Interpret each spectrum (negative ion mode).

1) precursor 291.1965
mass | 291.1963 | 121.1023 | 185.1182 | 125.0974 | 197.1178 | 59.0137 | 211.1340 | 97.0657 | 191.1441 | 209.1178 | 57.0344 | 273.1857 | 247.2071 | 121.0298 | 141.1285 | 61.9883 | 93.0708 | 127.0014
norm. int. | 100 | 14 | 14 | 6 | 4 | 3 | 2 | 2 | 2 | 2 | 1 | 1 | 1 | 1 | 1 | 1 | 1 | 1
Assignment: Probably FA 18:4;O, C18H28O3, as [M-H]-. Energy setting: 27.5.

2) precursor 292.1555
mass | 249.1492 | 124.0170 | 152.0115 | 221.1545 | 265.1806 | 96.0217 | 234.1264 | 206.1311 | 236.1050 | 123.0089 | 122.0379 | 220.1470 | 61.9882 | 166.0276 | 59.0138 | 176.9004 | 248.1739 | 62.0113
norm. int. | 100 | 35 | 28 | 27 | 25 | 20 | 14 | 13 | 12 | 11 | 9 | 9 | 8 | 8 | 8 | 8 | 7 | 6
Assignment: Tentative composition C16H22NO4-. Energy setting: 27.5.
Ranked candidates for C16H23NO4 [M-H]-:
- 3,5-ditert-butyl-4-carbamoyloxybenzoic acid, CC(C)(C)c1cc(C(=O)O)cc(C(C)(C)C)c1OC(N)=O, p=0.05
- 4-amino-3-(4-hexoxyphenyl)-4-oxobutanoic acid, CCCCCCOc1ccc(C(CC(=O)O)C(N)=O)cc1, p=0.04
- Cc1cc(C(C)(C)C)c(OC(N)=O)c(C(C)(C)C(=O)O)c1 (in silico), p=0.03
- something else, p=0.88

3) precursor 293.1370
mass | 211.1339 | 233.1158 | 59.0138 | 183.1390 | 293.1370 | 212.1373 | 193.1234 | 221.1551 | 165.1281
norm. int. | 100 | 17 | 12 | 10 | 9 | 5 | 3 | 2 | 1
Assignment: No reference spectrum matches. Formula: undetermined. Precursor loses C2H4O2 to 233.1158. Low-mass fragments fit 59.0138 C2H3O2-. Energy setting: 27.5.

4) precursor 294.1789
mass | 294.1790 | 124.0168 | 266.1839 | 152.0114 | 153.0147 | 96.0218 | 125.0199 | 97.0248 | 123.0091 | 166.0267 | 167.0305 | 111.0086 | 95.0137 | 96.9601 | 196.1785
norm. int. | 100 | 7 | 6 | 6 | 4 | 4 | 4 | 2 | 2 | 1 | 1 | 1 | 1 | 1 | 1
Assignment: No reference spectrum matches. Formula: undetermined. Precursor loses CO to 266.1839. Energy setting: 27.5.

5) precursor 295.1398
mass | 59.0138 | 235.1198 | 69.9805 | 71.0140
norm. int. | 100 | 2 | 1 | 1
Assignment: Ion C12H23O8-, likely [M+CH3COO]- of C10H20O6; structure open. Energy setting: 27.5.

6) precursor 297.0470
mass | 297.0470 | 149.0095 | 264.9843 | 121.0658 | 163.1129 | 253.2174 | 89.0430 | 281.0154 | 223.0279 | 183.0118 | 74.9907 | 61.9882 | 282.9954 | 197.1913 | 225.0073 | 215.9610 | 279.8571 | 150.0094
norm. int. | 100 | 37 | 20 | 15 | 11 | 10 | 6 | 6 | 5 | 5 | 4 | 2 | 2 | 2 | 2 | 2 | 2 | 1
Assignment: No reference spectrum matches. Formula: undetermined. Energy setting: 27.5.

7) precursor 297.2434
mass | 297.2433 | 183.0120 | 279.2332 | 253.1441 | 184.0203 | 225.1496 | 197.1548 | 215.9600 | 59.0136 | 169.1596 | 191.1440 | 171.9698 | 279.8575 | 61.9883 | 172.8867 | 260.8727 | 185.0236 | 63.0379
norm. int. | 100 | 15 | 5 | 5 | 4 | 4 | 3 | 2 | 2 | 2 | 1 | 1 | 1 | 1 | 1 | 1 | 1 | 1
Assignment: Composition C18H33O3-; not identified further. Energy setting: 27.5.

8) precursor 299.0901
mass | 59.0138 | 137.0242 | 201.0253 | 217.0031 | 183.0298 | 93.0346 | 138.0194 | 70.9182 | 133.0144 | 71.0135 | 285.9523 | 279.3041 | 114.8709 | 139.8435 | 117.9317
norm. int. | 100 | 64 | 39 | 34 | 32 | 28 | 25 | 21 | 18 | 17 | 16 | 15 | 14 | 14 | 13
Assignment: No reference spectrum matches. Formula: undetermined. Low-mass fragments fit 138.0194 C6H4NO3-, 93.0346 C6H5O-, 71.0135 C3H3O2-, 59.0138 C2H3O2-. Commonly read as 93.0346 (phenolate), though other structures fit. Energy setting: 27.5.

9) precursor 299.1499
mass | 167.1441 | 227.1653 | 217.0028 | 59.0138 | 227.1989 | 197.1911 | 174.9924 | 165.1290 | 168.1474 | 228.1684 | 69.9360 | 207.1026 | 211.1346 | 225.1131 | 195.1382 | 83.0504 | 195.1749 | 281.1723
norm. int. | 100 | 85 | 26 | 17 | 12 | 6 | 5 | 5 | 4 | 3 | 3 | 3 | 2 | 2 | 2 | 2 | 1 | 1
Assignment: Tentative composition C15H23O6-. Energy setting: 27.5.

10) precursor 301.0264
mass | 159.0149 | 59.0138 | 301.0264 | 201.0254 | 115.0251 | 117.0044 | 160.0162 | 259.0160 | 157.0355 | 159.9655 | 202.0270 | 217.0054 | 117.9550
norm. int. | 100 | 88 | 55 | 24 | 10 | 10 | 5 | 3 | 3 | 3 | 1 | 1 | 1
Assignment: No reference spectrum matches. Formula candidates: C7H14N2O7PS- 0.28. Low-mass fragments fit 59.0138 C2H3O2-. Energy setting: 27.5.

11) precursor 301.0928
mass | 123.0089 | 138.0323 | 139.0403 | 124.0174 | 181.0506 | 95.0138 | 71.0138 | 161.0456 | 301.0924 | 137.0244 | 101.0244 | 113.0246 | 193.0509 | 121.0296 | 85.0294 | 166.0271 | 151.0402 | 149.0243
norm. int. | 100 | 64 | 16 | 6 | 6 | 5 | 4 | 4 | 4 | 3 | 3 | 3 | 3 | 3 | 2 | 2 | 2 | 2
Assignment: [M-H]- of C13H18O8; a weak lead is Tachioside, COc1cc(OC2OC(CO)C(O)C(O)C2O)ccc1O or something close to it. Class: Organooxygen compounds. Energy setting: 27.5.
Ranked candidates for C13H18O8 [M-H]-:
- Tachioside, COc1cc(OC2OC(CO)C(O)C(O)C2O)ccc1O, p=0.18
- Methoxybenzenediol + O-Hex, COc1cc(O)ccc1OC1OC(CO)C(O)C(O)C1O, p=0.05
- something else, p=0.77

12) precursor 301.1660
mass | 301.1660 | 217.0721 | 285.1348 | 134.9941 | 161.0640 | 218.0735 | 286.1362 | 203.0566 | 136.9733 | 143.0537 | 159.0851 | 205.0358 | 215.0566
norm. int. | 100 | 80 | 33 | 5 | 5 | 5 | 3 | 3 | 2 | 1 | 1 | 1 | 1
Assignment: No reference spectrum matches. Formula candidates: C15H25O6- 0.82. The first would be C15H26O6 as [M-H]-. Energy setting: 27.5.

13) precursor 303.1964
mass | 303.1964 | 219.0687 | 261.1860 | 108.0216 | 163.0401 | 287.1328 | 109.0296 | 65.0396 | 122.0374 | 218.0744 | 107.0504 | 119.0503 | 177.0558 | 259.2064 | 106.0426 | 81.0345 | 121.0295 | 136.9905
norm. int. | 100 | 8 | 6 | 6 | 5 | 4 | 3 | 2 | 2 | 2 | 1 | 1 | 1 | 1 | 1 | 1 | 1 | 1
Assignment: Ion C19H27O3-, likely [M-H]- of C19H28O3; structure open. Class: Organooxygen compounds. Energy setting: 27.5.
Ranked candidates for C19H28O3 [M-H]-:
- CCCCC=CCCCCCCC(=O)c1cc(O)cc(O)c1 (in silico), p=0.13
- something else, p=0.87

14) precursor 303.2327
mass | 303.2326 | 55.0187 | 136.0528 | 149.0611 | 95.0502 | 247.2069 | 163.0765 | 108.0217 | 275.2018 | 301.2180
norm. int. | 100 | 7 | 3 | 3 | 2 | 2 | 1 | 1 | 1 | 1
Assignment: [M-H]- of C20H32O2; a weak lead is 2-methyl-5-[(Z)-tridec-8-enyl]benzene-1,3-diol, CCCCC=CCCCCCCCc1cc(O)c(C)c(O)c1 or something close to it. Class: Phenols. Energy setting: 27.5.
Ranked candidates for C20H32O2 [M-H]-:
- 2-methyl-5-[(Z)-tridec-8-enyl]benzene-1,3-diol, CCCCC=CCCCCCCCc1cc(O)c(C)c(O)c1, p=0.70
- something else, p=0.30

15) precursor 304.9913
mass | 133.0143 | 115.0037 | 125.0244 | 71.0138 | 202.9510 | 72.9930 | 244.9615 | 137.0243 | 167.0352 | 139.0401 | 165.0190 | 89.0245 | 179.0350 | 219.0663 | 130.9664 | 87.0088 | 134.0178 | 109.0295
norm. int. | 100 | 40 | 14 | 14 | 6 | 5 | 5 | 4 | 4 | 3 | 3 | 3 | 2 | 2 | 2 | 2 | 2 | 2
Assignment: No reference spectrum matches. Formula candidates: C9H9N2O6S2- 0.21. Low-mass fragments fit 115.0037 C4H3O4-, 71.0138 C3H3O2-. Energy setting: 27.5.

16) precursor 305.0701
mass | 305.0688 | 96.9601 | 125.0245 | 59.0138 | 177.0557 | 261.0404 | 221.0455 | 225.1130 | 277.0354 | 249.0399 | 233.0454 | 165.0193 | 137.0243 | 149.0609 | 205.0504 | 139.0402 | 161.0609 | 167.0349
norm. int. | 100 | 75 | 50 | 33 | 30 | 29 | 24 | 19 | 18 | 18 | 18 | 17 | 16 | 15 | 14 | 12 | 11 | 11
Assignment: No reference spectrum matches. Formula candidates: C12H17O7S- 0.86. Precursor loses SO3 to 225.1130. Low-mass fragments fit 139.0402 C7H7O3-, 125.0245 C6H5O3-, 59.0138 C2H3O2-. Energy setting: 27.5.

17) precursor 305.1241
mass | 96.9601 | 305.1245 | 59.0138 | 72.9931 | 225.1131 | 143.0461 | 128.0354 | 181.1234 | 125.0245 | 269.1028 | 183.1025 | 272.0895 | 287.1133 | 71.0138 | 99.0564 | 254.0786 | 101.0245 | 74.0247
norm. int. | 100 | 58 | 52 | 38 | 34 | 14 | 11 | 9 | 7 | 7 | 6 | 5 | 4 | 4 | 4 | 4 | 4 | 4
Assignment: Tentative composition C13H21O8-. Energy setting: 27.5.

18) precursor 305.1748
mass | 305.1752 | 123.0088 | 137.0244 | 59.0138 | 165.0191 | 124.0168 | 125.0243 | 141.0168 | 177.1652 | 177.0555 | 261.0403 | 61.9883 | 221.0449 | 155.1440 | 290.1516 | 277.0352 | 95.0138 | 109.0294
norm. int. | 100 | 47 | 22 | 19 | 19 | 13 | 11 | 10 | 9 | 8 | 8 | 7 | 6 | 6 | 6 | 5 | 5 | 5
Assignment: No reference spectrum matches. Formula candidates: C18H25O4- 0.48. Low-mass fragments fit 165.0191 C8H5O4-, 155.1440 C10H19O-, 125.0243 C6H5O3-, 109.0294 C6H5O2-, 95.0138 C5H3O2-, 59.0138 C2H3O2-. Energy setting: 27.5.

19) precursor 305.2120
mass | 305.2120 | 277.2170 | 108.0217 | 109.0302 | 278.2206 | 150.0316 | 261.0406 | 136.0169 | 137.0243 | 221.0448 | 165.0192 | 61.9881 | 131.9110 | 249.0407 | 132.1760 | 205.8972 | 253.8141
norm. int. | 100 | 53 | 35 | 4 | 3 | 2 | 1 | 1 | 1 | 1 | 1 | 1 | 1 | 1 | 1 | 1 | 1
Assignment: Ion C19H29O3-, likely [M-H]- of C19H30O3; structure open. Energy setting: 27.5.
Ranked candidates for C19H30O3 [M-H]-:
- 3-dodecyl-2,6-dihydroxybenzaldehyde, CCCCCCCCCCCCc1ccc(O)c(C=O)c1O, p=0.17
- (2-dodecan-6-yloxyphenyl) formate, CCCCCCC(CCCCC)Oc1ccccc1OC=O, p=0.09
- something else, p=0.74

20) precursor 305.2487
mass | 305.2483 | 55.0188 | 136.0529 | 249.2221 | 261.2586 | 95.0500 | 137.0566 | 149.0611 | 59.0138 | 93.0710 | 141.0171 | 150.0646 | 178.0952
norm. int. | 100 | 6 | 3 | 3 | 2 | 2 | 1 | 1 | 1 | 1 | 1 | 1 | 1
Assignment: [M-H]- of C20H34O2; a weak lead is 2-methyl-5-tridecylbenzene-1,3-diol, CCCCCCCCCCCCCc1cc(O)c(C)c(O)c1 or something close to it. Class: Phenols. Energy setting: 27.5.
Ranked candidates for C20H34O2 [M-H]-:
- 2-methyl-5-tridecylbenzene-1,3-diol, CCCCCCCCCCCCCc1cc(O)c(C)c(O)c1, p=0.69
- something else, p=0.31

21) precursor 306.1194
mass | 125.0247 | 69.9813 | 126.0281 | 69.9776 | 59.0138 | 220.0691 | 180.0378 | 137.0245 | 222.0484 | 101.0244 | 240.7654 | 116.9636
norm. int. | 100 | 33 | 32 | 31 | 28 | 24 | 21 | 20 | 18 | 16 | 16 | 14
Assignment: Tentative composition C12H20NO8-. Energy setting: 27.5.

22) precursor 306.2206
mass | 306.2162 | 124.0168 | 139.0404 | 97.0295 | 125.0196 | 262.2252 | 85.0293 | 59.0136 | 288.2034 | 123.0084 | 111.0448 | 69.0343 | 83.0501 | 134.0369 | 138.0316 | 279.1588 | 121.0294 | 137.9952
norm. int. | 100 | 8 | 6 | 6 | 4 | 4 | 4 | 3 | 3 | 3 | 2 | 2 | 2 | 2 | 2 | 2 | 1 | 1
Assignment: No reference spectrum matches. Formula: undetermined. Low-mass fragments fit 97.0295 C5H5O2-, 85.0293 C4H5O2-, 83.0501 C5H7O-, 69.0343 C4H5O-, 59.0136 C2H3O2-. Energy setting: 27.5.

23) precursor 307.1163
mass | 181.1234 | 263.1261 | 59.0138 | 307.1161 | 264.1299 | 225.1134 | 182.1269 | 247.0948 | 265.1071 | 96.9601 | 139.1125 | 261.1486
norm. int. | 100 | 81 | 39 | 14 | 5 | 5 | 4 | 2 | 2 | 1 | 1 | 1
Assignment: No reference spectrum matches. Formula: undetermined. Precursor loses CO2 to 263.1261. Low-mass fragments fit 59.0138 C2H3O2-. Energy setting: 27.5.

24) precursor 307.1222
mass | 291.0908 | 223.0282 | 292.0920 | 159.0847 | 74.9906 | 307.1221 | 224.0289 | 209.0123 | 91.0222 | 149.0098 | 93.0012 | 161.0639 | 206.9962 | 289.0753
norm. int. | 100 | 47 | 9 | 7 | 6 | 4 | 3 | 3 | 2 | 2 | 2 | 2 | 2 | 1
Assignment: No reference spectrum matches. Formula candidates: C13H23O6S- 0.84; C16H20ClN2O2- 0.15. The first would be C13H24O6S as [M-H]-. Energy setting: 27.5.

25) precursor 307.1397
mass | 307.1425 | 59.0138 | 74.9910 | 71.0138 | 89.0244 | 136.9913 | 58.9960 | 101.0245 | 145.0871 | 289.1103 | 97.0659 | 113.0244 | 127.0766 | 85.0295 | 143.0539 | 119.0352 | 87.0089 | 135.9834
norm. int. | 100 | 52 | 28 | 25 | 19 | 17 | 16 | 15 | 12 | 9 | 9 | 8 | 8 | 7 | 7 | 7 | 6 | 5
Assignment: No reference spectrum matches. Formula: undetermined. Precursor loses C6H10O5 to 145.0871, C6H12O6 to 127.0766. Low-mass fragments fit 145.0871 C7H13O3-, 127.0766 C7H11O2-, 113.0244 C5H5O3-, 101.0245 C4H5O3-, 97.0659 C6H9O-, 89.0244 C3H5O3-, 71.0138 C3H3O2-, 59.0138 C2H3O2-. Commonly read as 113.0244 (hexuronic acid or hexose fragment), 89.0244 (lactate), though other structures fit. Energy setting: 27.5.

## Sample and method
Study organism: Ardisia japonica
Acquired on: Q Exactive
Project: Reference metabolome of Ardisia japonica, several tissues, redundant spectra removed
